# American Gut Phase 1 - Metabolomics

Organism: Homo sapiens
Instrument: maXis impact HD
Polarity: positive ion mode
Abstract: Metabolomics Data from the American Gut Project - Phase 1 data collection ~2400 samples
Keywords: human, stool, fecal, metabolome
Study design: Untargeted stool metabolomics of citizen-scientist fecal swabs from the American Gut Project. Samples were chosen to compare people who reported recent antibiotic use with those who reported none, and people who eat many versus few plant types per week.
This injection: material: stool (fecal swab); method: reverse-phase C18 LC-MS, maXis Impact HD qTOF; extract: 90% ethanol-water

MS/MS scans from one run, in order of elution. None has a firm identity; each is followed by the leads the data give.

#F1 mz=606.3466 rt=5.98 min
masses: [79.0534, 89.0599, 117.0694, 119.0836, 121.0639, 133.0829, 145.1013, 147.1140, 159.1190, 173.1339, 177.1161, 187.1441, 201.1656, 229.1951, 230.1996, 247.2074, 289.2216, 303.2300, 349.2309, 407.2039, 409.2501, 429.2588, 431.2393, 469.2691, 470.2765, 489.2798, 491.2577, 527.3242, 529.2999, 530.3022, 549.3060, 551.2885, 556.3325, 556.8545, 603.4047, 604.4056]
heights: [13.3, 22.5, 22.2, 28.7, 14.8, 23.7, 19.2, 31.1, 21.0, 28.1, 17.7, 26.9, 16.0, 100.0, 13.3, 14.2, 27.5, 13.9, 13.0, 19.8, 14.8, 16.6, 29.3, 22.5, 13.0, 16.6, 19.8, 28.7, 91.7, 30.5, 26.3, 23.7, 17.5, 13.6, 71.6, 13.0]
Ion formula probably C29H52NO12+. A better scan would help confirm this.

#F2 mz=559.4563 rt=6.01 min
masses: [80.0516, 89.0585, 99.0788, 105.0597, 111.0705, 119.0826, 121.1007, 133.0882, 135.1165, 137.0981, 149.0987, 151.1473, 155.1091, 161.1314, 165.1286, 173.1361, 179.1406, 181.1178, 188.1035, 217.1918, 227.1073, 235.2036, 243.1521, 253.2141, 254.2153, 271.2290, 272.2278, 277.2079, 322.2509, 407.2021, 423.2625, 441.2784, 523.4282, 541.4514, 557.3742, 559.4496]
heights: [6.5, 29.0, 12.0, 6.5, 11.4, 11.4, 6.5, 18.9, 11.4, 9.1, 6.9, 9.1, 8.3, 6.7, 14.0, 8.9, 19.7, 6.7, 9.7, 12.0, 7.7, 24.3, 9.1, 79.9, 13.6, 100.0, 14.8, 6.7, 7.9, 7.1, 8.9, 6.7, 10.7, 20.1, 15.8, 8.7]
Ion formula probably C32H63O7+. A better scan would help confirm this.

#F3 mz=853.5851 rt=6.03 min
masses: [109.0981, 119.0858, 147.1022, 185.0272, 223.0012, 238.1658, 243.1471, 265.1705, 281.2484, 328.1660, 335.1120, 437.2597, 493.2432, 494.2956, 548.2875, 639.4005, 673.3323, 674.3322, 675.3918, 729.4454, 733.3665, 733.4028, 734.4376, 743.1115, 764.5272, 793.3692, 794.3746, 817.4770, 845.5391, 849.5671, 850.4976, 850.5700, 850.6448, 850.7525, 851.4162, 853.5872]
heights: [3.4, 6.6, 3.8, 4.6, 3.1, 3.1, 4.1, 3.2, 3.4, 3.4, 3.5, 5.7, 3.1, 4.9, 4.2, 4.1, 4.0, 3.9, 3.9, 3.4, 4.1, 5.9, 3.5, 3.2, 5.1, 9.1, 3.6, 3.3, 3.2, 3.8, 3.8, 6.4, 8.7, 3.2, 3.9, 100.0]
Ion formula probably C42H86NaO15+. Another ion of the same compound would help confirm this.

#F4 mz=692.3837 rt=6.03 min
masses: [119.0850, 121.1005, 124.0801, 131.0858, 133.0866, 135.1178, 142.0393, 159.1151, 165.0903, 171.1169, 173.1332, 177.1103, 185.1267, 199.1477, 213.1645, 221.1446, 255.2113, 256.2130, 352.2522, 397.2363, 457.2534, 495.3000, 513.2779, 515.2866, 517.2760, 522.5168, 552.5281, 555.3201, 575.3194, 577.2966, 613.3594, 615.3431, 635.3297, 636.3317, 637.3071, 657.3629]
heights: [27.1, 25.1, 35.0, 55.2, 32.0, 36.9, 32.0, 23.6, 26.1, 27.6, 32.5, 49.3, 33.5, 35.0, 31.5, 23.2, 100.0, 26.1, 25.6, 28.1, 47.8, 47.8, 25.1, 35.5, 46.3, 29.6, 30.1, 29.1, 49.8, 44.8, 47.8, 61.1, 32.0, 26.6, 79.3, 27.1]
ion: ["C9H11+", "C9H13+", null, "C10H11+", "C6H13O3+", null, null, null, "C10H13O2+", "C13H15+", "C13H17+", null, null, "C15H19+", "C16H21+", null, "C19H27+", null, null, null, null, null, null, "C26H43O10+", null, null, null, "C32H45NO7+•", "C32H47O9+", "C31H45O10+", "C32H53O11+ loss of CH5NO3", null, null, "C30H52O14+•", null, null]
Ion formula probably C33H58NO14+. A better scan would help confirm this. Confidence 0.79.

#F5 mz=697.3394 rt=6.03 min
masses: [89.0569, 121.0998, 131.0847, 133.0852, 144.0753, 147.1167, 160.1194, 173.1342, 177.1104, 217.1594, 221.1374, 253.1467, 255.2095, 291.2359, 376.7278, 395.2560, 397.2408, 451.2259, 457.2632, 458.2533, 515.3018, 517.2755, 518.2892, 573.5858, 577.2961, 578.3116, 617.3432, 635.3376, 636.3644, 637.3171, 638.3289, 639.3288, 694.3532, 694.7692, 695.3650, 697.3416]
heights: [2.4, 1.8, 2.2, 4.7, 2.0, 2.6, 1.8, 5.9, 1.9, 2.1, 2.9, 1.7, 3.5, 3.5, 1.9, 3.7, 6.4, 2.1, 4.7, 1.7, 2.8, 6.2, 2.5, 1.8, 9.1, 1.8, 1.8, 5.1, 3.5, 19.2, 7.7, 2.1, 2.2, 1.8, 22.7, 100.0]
ion: [null, null, "C10H11+", "C6H13O3+", null, "C11H15+", null, null, null, "C15H21O+", "C10H21O5+", null, "C19H27+", null, null, "C24H36NaO3+", "C18H37O9+", null, "C20H41O11+", null, "C30H43O7+", "C27H42NaO8+", null, null, null, null, null, "C32H52NaO11+ loss of CH2O3", null, "C31H50NaO12+ loss of C2H4O2", null, null, null, null, null, "precursor"]
Ion formula probably C33H54NaO14+. A better scan would help confirm this. Confidence 0.76.

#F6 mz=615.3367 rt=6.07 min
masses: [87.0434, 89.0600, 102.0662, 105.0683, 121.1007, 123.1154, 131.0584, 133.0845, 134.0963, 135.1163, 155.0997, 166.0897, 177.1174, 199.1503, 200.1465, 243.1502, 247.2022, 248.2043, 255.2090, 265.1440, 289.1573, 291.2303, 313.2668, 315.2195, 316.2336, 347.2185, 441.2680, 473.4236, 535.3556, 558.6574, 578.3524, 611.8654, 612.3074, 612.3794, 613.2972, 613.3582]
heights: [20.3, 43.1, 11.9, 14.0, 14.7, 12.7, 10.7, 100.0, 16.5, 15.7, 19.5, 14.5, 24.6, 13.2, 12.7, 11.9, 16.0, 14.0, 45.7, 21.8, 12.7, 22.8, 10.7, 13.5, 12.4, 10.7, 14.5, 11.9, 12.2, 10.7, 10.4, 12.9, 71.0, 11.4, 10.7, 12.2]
Precursor loses C12H20O10 to 291.2303. Low-mass fragments fit 135.1163 C10H15+, 134.0963 C9H12N+, 121.1007 C9H13+, 89.0600 C4H9O2+, 87.0434 C4H7O2+. Often a marker: 89.0600 (polyethylene glycol unit); isomers are possible.

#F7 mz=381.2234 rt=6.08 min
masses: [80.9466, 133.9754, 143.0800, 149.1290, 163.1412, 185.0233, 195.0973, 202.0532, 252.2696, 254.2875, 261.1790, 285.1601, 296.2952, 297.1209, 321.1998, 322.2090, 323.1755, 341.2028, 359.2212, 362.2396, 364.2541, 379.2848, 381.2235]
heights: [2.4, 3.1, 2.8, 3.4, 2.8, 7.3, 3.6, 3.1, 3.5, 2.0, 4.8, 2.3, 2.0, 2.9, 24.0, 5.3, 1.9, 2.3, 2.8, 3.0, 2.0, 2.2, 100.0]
Ion formula probably C19H34NaO6+. A better scan would help confirm this.

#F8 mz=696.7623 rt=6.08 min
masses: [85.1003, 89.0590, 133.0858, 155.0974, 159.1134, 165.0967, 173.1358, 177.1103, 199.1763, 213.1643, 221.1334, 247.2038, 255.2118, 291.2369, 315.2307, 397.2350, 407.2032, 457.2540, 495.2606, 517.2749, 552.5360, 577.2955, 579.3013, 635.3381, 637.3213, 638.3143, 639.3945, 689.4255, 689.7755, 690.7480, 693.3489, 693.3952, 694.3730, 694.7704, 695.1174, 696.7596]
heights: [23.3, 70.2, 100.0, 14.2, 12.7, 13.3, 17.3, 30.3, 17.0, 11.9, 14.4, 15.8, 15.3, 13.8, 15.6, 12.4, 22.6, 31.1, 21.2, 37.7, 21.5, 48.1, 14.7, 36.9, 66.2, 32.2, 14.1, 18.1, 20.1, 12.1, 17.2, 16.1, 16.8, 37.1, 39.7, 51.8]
Low-mass fragments fit 89.0590 C4H9O2+, 85.1003 C6H13+. Often a marker: 89.0590 (polyethylene glycol unit); isomers are possible.

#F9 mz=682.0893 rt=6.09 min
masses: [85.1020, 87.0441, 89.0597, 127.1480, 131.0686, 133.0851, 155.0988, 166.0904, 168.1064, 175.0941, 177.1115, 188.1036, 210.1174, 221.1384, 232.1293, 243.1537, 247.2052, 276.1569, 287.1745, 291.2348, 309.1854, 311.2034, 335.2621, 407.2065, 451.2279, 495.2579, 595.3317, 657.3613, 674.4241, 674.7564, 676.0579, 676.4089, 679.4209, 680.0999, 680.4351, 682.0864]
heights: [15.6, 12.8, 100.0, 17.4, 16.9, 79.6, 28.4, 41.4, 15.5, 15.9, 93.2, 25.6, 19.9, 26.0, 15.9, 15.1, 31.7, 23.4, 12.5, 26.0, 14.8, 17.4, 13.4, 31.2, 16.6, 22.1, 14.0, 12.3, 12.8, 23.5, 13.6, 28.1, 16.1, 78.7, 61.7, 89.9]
Low-mass fragments fit 127.1480 C9H19+, 89.0597 C4H9O2+, 87.0441 C4H7O2+, 85.1020 C6H13+. Often a marker: 89.0597 (polyethylene glycol unit); isomers are possible.

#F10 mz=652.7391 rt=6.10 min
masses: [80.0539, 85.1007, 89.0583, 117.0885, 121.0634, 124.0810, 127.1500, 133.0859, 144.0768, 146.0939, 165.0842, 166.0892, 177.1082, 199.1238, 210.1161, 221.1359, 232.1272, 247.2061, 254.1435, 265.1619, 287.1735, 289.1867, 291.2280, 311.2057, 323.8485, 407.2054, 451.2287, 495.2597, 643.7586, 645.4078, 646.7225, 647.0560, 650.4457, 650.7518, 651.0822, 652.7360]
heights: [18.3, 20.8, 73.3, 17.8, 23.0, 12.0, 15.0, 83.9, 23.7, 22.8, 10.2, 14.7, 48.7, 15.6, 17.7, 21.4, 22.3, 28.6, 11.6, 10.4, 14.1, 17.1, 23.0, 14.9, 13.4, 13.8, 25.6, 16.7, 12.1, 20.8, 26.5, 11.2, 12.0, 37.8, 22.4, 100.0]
Low-mass fragments fit 133.0859 C6H13O3+, 85.1007 C6H13+. Often a marker: 133.0859 (polyethylene glycol unit); isomers are possible.

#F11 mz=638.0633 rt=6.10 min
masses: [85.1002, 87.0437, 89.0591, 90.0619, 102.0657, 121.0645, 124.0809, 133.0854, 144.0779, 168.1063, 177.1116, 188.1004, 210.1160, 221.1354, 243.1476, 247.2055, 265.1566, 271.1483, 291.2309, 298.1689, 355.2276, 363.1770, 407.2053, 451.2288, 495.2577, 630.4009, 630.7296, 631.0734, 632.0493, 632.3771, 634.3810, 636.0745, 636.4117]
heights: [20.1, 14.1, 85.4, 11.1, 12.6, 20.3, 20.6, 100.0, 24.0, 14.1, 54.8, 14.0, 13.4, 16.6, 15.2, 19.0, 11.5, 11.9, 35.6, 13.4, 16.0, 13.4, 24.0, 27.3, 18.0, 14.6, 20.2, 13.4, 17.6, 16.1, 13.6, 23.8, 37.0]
Low-mass fragments fit 102.0657 C3H8N3O+, 89.0591 C4H9O2+, 87.0437 C4H7O2+, 85.1002 C6H13+. Often a marker: 89.0591 (polyethylene glycol unit); isomers are possible.

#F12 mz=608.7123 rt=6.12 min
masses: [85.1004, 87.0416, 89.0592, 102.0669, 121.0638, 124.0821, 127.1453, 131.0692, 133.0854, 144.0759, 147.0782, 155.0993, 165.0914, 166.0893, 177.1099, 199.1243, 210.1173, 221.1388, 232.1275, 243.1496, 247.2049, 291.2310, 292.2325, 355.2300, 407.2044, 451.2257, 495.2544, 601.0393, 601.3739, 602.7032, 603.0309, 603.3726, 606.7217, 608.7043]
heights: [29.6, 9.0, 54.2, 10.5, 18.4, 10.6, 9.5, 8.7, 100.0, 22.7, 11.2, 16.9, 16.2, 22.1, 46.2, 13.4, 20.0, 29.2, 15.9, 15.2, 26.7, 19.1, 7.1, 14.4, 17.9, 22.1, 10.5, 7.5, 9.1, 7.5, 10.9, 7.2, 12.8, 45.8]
Low-mass fragments fit 144.0759 C5H10N3O2+, 89.0592 C4H9O2+, 85.1004 C6H13+. Often a marker: 89.0592 (polyethylene glycol unit); isomers are possible.

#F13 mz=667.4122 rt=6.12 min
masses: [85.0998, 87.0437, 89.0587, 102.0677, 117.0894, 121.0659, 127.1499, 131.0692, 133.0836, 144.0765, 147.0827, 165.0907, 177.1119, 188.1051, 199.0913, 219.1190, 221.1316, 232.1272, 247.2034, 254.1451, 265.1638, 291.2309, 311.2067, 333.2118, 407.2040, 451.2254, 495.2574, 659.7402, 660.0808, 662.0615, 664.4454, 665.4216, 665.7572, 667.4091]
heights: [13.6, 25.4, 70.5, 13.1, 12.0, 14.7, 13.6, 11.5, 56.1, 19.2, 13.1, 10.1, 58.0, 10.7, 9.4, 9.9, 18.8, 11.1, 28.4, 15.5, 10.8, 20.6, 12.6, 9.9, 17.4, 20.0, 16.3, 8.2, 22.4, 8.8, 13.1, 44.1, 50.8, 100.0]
Low-mass fragments fit 89.0587 C4H9O2+, 87.0437 C4H7O2+. Often a marker: 89.0587 (polyethylene glycol unit); isomers are possible.

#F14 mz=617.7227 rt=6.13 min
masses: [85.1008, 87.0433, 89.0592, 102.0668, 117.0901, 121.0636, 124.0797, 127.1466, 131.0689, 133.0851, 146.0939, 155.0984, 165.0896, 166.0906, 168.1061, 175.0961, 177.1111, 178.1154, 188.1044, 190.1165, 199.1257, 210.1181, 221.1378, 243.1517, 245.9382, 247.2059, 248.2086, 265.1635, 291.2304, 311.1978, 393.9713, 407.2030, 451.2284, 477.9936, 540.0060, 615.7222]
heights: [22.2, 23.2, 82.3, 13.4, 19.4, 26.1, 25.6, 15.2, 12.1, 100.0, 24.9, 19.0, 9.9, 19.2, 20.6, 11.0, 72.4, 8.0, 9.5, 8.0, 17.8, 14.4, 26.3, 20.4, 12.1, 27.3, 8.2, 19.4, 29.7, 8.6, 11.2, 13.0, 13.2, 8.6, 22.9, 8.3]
Low-mass fragments fit 89.0592 C4H9O2+, 87.0433 C4H7O2+, 85.1008 C6H13+. Often a marker: 89.0592 (polyethylene glycol unit); isomers are possible.

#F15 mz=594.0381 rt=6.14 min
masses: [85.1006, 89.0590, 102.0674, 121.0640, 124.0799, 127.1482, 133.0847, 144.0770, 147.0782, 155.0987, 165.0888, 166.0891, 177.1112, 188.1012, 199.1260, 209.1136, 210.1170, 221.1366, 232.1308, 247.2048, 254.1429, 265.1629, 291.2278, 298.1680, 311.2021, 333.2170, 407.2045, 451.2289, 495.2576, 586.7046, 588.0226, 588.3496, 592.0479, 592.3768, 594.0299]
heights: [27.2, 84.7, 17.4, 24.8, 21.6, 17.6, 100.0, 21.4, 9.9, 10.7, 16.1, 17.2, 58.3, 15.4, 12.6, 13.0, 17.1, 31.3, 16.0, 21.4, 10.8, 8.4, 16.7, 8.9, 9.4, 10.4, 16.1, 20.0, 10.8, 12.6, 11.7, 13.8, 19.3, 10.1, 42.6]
Low-mass fragments fit 127.1482 C9H19+, 89.0590 C4H9O2+, 85.1006 C6H13+. Often a marker: 89.0590 (polyethylene glycol unit); isomers are possible.

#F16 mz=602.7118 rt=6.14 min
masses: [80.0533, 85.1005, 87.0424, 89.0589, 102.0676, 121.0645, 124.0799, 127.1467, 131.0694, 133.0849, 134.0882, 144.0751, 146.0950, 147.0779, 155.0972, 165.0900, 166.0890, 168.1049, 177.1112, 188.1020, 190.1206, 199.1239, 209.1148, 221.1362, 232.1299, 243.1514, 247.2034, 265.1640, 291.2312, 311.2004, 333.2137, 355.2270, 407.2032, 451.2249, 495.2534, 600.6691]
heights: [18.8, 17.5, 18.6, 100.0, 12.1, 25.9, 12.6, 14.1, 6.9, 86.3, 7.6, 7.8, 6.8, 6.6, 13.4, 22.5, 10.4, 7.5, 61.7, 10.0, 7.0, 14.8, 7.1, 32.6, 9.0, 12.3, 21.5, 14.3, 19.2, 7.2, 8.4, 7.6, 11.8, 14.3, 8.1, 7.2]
Low-mass fragments fit 89.0589 C4H9O2+, 85.1005 C6H13+. Often a marker: 89.0589 (polyethylene glycol unit); isomers are possible.
